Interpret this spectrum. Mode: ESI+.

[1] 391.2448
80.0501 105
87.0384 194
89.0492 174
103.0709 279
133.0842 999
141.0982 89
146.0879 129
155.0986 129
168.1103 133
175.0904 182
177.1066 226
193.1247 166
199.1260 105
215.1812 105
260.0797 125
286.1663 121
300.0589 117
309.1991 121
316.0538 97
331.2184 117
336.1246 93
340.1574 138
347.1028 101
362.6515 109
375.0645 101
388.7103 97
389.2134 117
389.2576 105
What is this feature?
Composition C23H35O5+; not identified further. A better scan would help confirm this. Some main peaks are unassigned, so the spectrum may be mixed. Eluted at 200 s.

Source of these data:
Species: Citrus sinensis
MS platform: maXis 4G
Run details: material: leaf; extract: ethanol (100%)
Title: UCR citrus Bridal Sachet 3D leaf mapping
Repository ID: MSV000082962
